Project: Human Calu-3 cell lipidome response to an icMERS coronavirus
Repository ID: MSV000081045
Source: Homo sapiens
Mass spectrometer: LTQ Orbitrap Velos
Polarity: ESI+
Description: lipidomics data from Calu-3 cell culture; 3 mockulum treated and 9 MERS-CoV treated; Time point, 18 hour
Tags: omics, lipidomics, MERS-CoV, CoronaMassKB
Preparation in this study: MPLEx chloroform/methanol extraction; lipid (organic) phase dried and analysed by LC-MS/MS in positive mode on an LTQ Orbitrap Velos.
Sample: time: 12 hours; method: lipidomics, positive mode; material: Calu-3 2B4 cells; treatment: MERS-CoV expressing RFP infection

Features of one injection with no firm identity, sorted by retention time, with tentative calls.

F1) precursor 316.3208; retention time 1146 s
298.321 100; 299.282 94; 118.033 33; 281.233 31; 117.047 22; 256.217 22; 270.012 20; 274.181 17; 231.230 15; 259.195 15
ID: Ion formula probably C19H42NO2+. This scan alone may not settle the call.

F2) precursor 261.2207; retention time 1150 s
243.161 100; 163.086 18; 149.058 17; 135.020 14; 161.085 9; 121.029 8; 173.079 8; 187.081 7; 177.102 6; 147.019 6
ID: Ion formula probably C18H29O+. This scan alone may not settle the call. Some main peaks are unassigned, so the spectrum may be mixed.

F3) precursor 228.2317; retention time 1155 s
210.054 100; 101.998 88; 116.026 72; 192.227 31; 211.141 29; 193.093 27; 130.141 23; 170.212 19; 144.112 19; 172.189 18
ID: Ion formula probably C14H30NO+. Some main peaks are unassigned, so the spectrum may be mixed.

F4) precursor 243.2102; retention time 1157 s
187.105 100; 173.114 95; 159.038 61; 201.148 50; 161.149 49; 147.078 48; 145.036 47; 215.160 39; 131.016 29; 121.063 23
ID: Ion formula C18H27+; adduct and structure open. This scan alone may not settle the call. Some main peaks are unassigned, so the spectrum may be mixed.

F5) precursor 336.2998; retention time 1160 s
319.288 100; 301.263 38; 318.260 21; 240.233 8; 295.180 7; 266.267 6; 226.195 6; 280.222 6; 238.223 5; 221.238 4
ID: Ion formula probably C20H38N3O+. This scan alone may not settle the call. Some main peaks are unassigned, so the spectrum may be mixed.

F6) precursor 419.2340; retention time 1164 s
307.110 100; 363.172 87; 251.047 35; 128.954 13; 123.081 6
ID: C24H36O4P+; most likely C24H35O4P as [M+H]+. No structure assigned. Class: Organic phosphoric acids and derivatives.
Possible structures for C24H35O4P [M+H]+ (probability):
CC(C)(C)c1ccc(OP(=O)(O)Oc2ccccc2C(C)(C)C)c(C(C)(C)C)c1: 8%
CCCCOP(=O)(Oc1ccc(C(C)(C)C)cc1)Oc1ccc(C(C)(C)C)cc1 (in silico): 3%
CC(C)(C)c1cc(C(C)(C)C)c(OP(=O)(O)Oc2ccccc2)c(C(C)(C)C)c1 (in silico): 3%
not listed: 86%
Peak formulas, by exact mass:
363.172 C20H28O4P+ loss of C4H8
307.110 C16H20O4P+ loss of C8H16
251.047 C12H12O4P+ loss of C12H24
123.081 C8H11O+

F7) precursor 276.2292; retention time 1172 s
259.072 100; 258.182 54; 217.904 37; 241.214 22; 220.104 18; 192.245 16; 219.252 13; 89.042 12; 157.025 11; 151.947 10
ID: Ion formula C16H31NNaO+; adduct and structure open. Another ion of the same compound would help confirm this. Some main peaks are unassigned, so the spectrum may be mixed.

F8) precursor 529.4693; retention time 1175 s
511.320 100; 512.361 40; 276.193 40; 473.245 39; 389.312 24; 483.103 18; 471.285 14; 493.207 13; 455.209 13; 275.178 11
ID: Ion formula probably C32H62N2NaO2+. Another ion of the same compound would help confirm this. Some main peaks are unassigned, so the spectrum may be mixed.

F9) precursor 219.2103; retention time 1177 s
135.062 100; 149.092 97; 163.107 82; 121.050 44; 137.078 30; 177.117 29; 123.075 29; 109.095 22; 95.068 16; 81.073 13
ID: Ion formula C16H27+; adduct and structure open. This scan alone may not settle the call. Some main peaks are unassigned, so the spectrum may be mixed.

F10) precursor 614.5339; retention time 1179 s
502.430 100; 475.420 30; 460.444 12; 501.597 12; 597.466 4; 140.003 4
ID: Ion formula probably C36H72NO6+. This scan alone may not settle the call. Some main peaks are unassigned, so the spectrum may be mixed.

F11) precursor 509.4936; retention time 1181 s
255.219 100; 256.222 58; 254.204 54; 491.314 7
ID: Ion formula probably C32H63N2O2+. What was isolated is the M+2 isotope of that ion.

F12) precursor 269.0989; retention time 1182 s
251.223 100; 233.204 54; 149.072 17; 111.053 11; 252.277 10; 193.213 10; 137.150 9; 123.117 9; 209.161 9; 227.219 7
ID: Ion formula probably C17H17OS+. This scan alone may not settle the call. Some main peaks are unassigned, so the spectrum may be mixed.

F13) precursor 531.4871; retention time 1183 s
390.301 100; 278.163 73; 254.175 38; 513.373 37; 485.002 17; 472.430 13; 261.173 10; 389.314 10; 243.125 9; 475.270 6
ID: Ion formula probably C34H63N2O2+. This scan alone may not settle the call. Some main peaks are unassigned, so the spectrum may be mixed.

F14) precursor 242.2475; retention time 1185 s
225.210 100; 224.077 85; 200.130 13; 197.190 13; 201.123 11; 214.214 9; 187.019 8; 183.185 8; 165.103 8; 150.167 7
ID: Ion formula probably C15H32NO+.

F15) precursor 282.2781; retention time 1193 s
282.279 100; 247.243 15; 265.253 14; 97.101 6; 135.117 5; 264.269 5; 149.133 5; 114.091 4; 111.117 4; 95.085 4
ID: Tentatively the lipid FA 18:1 amide (C18H35NO, [M+H]+).
Peak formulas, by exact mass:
282.279 precursor
265.253 C18H33O+ loss of NH3
264.269 C18H34N+ loss of H2O
247.243 C18H31+ loss of H2O + NH3
149.133 C11H17+ loss of C7H19NO
135.117 C10H15+ loss of C8H21NO
114.091 C6H12NO+ loss of C12H24
111.117 C8H15+ loss of C10H21NO
97.101 C7H13+ loss of C11H23NO
95.085 C7H11+ loss of C11H25NO

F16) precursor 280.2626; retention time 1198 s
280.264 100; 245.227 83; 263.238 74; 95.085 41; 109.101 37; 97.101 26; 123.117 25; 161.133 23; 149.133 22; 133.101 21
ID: C18H34NO+; most likely C18H33NO as [M+H]+. No structure assigned.
Peak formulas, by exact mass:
280.264 precursor
263.238 C18H31O+ loss of NH3
245.227 C18H29+ loss of H2O + NH3
149.133 C11H17+ loss of C7H17NO
133.101 C10H13+ loss of C8H21NO
123.117 C9H15+ loss of C9H19NO
109.101 C8H13+ loss of C10H21NO
97.101 C7H13+ loss of C11H21NO
95.085 C7H11+ loss of C11H23NO

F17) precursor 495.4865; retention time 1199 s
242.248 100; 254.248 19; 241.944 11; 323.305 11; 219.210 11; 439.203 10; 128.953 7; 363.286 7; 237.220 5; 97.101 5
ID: Ion formula probably C31H63N2O2+.
Possible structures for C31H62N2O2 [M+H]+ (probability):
N-[(pentadecanoylamino)methyl]pentadecanamide, CCCCCCCCCCCCCCC(=O)NCNC(=O)CCCCCCCCCCCCCC: 24%
not listed: 76%
Peak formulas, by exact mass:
323.305 C20H39N2O+ loss of C11H24O
254.248 C16H32NO+
242.248 C15H32NO+
219.210 C16H27+
97.101 C7H13+

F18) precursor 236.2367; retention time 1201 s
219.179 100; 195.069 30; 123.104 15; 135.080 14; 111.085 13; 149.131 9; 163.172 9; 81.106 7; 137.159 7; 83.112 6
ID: Ion formula probably C16H30N+. This scan alone may not settle the call. Some main peaks are unassigned, so the spectrum may be mixed.

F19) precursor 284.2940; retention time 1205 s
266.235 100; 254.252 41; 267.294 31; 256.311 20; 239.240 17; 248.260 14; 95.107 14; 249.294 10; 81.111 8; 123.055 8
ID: Ion formula probably C18H38NO+. Some main peaks are unassigned, so the spectrum may be mixed.

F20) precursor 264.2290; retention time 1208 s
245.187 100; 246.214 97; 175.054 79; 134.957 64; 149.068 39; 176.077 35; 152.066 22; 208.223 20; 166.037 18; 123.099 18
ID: Ion formula probably C15H31NNaO+. Another ion of the same compound would help confirm this. Some main peaks are unassigned, so the spectrum may be mixed.

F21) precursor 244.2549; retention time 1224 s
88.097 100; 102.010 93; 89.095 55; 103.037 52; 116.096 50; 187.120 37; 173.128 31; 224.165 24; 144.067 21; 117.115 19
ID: Not annotated.

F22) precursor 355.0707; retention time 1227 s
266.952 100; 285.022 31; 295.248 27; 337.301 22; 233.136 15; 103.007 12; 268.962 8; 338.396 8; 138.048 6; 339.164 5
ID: Likely siloxane background ion. This scan alone may not settle the call.

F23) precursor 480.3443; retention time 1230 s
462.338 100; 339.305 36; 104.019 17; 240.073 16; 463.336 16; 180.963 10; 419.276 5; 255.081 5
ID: Ion formula C24H51NO6P+; adduct and structure open. This scan alone may not settle the call.

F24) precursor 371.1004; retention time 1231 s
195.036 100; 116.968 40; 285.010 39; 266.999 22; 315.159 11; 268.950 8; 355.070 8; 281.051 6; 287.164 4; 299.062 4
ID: Likely siloxane background ion.

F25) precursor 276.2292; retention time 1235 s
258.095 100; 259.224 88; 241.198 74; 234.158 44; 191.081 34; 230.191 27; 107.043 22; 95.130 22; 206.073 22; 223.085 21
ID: Ion formula probably C16H31NNaO+. Another ion of the same compound would help confirm this. Some main peaks are unassigned, so the spectrum may be mixed.

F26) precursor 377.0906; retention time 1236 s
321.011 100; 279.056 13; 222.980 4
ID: Likely calcium adduct ion: CaC17H21O7+. This scan alone may not settle the call.

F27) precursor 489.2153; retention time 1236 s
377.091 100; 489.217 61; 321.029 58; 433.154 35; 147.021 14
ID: Tentative formulas, best first: C23H39O7P2+ 0.41. Losses from the precursor: C4H8 to 433.154.

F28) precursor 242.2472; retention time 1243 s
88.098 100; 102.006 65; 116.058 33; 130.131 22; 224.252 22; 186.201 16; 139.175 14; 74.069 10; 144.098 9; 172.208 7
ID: Ion formula probably C15H32NO+. This scan alone may not settle the call. Some main peaks are unassigned, so the spectrum may be mixed.

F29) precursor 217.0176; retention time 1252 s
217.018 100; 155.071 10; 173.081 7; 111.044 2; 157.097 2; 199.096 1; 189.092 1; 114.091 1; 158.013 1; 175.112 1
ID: No confident match or formula.

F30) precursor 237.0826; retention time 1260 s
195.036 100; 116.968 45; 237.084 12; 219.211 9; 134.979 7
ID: Likely calcium adduct ion: CaC8H21O3S+.

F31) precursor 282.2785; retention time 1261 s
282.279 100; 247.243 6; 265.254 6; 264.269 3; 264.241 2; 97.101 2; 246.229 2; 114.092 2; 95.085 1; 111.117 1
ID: Tentatively the lipid FA 18:1 amide (C18H35NO, [M+H]+).
Peak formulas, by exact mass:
282.279 precursor
265.254 C18H33O+ loss of NH3
264.269 C18H34N+ loss of H2O
247.243 C18H31+ loss of H2O + NH3
114.092 C6H12NO+ loss of C12H24
111.117 C8H15+ loss of C10H21NO
97.101 C7H13+ loss of C11H23NO
95.085 C7H11+ loss of C11H25NO

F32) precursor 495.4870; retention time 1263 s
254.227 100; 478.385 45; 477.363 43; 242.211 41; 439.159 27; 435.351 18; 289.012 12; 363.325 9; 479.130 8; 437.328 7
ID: Ion formula probably C31H63N2O2+. This scan alone may not settle the call. Some main peaks are unassigned, so the spectrum may be mixed.

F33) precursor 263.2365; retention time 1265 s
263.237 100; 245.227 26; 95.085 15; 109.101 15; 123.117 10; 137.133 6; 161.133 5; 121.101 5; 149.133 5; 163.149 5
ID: Ion formula C18H31O+; adduct and structure open.
Peak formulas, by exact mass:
263.237 precursor
245.227 C18H29+ loss of H2O
163.149 C12H19+ loss of C6H12O
161.133 C12H17+ loss of C6H14O
149.133 C11H17+ loss of C7H14O
137.133 C10H17+ loss of C8H14O
123.117 C9H15+ loss of C9H16O
121.101 C9H13+ loss of C9H18O
109.101 C8H13+ loss of C10H18O
95.085 C7H11+ loss of C11H20O

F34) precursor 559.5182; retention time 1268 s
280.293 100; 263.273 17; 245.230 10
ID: Ion formula C36H67N2O2+; adduct and structure open. Another ion of the same compound would help confirm this. Some main peaks are unassigned, so the spectrum may be mixed.
